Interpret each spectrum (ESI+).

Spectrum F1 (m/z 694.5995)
287.2362 32 / 361.2709 40 "C23H37O3+" / 579.5306 999 "C37H71O4+" / 659.5605 275 "C42H75O5+ loss of H2O + NH3"
What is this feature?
Tentative composition C42H80NO6+. Elutes at 448 s.

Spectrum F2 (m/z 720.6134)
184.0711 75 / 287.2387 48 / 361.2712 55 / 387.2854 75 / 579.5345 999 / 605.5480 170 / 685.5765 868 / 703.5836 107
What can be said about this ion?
Mass differences fit NH3 to 703.5836, H2O + NH3 to 685.5765. Elutes at 451 s.

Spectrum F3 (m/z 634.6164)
250.2511 89 "C17H32N+" / 262.2514 66 "C18H32N+" / 264.2670 195 "C18H34N+" / 598.5841 91 / 616.6049 999 "C41H78NO2+ loss of H2O" / 617.4236 36 / 617.5477 90 / 634.6227 408
What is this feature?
Ion C41H80NO3+, likely [M+H]+ of C41H79NO3; structure open. Likely class: Sphingolipids. Elutes at 496 s.

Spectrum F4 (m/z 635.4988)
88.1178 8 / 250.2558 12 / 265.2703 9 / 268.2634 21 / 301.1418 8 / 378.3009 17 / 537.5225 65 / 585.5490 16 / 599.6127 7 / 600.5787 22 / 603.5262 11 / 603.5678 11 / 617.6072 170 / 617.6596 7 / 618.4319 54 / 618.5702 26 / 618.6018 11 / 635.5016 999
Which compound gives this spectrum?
Tentative composition C37H72KO5+. This ion alone may not settle the call. Elutes at 503 s.

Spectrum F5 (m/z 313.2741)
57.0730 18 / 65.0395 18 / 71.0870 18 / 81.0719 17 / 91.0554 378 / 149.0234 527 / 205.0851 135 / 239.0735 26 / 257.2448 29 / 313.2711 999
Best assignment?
Ion formula C19H37O3+; adduct and structure open. A better scan would help confirm this. Elutes at 505 s.

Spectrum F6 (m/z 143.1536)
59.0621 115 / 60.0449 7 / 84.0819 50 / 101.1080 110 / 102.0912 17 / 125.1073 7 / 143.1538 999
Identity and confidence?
Ion C8H19N2+, likely [M+H]+ of C8H18N2; structure open. Elutes at 447 s.

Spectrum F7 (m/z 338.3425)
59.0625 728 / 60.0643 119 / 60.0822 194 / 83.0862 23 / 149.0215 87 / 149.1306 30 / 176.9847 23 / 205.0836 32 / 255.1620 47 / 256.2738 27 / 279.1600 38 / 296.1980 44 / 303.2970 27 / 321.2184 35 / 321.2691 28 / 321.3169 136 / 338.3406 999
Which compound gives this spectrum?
Tentative composition C22H44NO+. Elutes at 516 s.

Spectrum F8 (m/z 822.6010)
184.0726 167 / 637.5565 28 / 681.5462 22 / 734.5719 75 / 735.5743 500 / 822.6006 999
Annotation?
Ion formula C47H85NO8P+; adduct and structure open. Elutes at 386 s.

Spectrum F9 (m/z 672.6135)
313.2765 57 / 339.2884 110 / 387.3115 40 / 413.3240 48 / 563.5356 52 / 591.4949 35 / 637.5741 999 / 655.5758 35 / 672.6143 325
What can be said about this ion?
Ranked ion formulas (unconfirmed): C40H82NO6+ 0.79. Under C40H82NO6+: assigned ions: 637.5741 C40H77O5+, 563.5356 C37H71O3+, 339.2884 C21H39O3+. Mass differences fit H2O + NH3 to 637.5741. Elutes at 471 s.

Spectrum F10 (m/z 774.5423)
164.0080 10 "C2H8NNaO4P+" / 184.0724 30 / 463.2260 11 / 605.5543 24 "C42H71NO+•" / 611.5353 7 / 633.5217 51 / 651.5328 7 / 731.4965 151 "C41H73NaO7P+ loss of C2H5N" / 774.5421 999 "precursor"
Identity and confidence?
Tentative composition C43H78NNaO7P+. Likely class: Glycerophospholipids. Elutes at 436 s.

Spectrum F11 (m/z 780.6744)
264.2696 51 "C18H34N+" / 361.2733 22 "C23H37O3+" / 389.3027 59 "C25H41O3+" / 392.2960 27 "C27H38NO+" / 417.3349 15 "C27H45O3+" / 475.3283 23 / 507.3639 16 / 577.5180 15 "C37H69O4+" / 600.6030 19 "C41H78NO+" / 639.5593 26 "C39H75O6+" / 639.5891 19 "C40H79O5+" / 721.4769 22 / 727.6094 25 / 737.5440 25 / 737.6117 28 "C44H83NO7+•" / 745.6277 125 / 763.6464 31 "C47H87O7+ loss of NH3" / 780.6645 999 "precursor"
What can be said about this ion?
Tentative composition C47H90NO7+. A better scan would help confirm this. Elutes at 492 s.

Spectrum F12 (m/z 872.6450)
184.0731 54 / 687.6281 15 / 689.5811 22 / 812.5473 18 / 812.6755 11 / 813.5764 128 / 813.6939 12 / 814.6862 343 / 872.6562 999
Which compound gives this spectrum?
Ion formula C50H92NNaO7P+; adduct and structure open. Elutes at 464 s.

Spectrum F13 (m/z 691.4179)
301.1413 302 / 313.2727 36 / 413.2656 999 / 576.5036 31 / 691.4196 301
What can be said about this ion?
Tentative composition C40H60NaO8+. Elutes at 438 s.

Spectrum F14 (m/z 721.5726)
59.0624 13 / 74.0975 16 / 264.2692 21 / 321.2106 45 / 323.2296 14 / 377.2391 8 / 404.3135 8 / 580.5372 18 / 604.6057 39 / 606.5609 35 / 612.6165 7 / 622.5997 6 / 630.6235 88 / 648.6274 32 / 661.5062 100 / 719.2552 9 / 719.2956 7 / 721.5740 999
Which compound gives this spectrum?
Ion formula C45H78NaO5+; adduct and structure open. This ion alone may not settle the call. Elutes at 504 s.

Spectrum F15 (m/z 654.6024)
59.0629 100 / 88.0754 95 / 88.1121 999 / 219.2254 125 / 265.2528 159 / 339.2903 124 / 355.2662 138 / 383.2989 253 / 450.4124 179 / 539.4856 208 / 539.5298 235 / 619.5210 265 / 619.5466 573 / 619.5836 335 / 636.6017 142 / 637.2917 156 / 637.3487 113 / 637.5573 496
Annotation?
Small ions: 88.1121 C5H14N+, 88.0754 C4H10NO+. Elutes at 448 s.

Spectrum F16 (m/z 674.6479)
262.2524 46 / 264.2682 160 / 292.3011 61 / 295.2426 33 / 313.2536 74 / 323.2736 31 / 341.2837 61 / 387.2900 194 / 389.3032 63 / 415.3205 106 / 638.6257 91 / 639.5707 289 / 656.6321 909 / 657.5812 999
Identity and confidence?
Ion formula C44H84NO3+; adduct and structure open. Elutes at 511 s.

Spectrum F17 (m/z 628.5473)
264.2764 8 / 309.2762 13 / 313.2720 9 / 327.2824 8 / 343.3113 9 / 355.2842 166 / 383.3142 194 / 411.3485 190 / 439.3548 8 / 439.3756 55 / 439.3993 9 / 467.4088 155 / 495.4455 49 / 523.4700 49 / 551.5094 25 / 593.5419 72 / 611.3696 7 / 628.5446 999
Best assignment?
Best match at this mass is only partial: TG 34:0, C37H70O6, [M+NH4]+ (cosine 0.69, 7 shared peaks). Elutes at 496 s.

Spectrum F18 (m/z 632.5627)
123.1199 31 / 203.1781 76 "C15H23+" / 254.2858 100 / 264.2671 98 "C18H34N+" / 269.2314 35 / 287.2385 42 "C20H31O+" / 361.2747 999 "C23H37O3+" / 389.3088 48 / 559.5278 107 "C37H69NO2+•" / 597.4333 32 / 597.5109 92 / 614.6211 49 / 614.6625 32 / 615.5108 32 / 615.5305 96 "C40H71O4+ loss of NH3" / 615.5546 96
Identity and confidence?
Ion C40H74NO4+, likely [M+NH4]+ of C40H70O4; structure open. Likely class: Glycerolipids. Elutes at 487 s.

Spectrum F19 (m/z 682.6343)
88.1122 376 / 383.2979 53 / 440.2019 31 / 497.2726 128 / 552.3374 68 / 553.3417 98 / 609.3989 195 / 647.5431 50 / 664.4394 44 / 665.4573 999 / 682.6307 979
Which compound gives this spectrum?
Tentative composition C42H84NO5+. Elutes at 478 s.

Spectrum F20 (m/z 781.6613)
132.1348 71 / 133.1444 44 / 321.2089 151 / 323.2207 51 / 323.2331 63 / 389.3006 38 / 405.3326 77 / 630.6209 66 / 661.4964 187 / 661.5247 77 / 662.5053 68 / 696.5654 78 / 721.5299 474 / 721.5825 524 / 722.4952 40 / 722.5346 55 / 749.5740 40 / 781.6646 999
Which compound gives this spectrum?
Small ions: 133.1444 C5H17N4+. Elutes at 504 s.

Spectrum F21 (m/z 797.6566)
184.0730 999 "C5H15NO4P+" / 185.0760 83 / 608.5711 136 / 654.5527 165 / 655.5573 132 / 656.5613 777 / 795.0842 31
Identity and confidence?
Tentative composition C46H90N2O6P+. Elutes at 418 s.

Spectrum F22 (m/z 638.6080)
283.2631 110 "C18H35O2+" / 311.2943 127 "C20H39O2+" / 523.4706 77 "C33H63O4+" / 603.5275 8 / 638.6061 999 "precursor"
What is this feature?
Tentative composition C40H80NO4+. Likely class: Fatty Acyls. Elutes at 405 s.

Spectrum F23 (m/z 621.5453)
262.2532 71 / 263.2579 76 / 265.2525 41 "C18H33O+" / 287.2394 44 / 288.2410 46 / 339.2896 656 "C21H39O3+" / 361.2731 43 / 362.2755 59 / 529.4977 31 / 585.5765 36 / 586.5283 102 "C39H70O3+•" / 603.5381 999 / 604.5386 355 / 621.5490 923 "precursor"
Annotation?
Ion formula C39H73O5+; adduct and structure open. Likely class: Glycerolipids. Elutes at 483 s.

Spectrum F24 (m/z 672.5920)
295.2455 42 / 313.2553 110 / 387.2913 313 "C25H39O3+" / 389.3050 33 / 637.5582 241 "C43H73O3+ loss of H2O + NH3" / 654.6049 49 / 655.5648 999 "C43H75O4+ loss of NH3"
Best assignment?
Ion C43H78NO4+, likely [M+NH4]+ of C43H74O4; structure open. Likely class: Glycerolipids. Elutes at 488 s.

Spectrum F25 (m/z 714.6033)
59.0643 11 / 159.1137 17 / 313.2615 31 / 323.2622 16 / 339.2916 161 / 341.2813 37 / 367.3225 85 / 387.2845 42 "C23H40NaO3+" / 415.3214 106 / 441.3392 30 / 543.4632 11 / 599.4828 17 / 599.5142 45 / 628.5930 24 / 679.5704 132 / 679.6003 20 / 697.5760 318 "C43H78NaO5+ loss of NH3" / 714.6005 999 "precursor"
Annotation?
Tentative composition C43H81NNaO5+. This ion alone may not settle the call. Elutes at 487 s.

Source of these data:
Species: Mus musculus
Treatment: adipocyte conditioned medium, palmitate + oleate
Method: QTOF positive mode
Genotype: wild type
Material: macrophages
Study: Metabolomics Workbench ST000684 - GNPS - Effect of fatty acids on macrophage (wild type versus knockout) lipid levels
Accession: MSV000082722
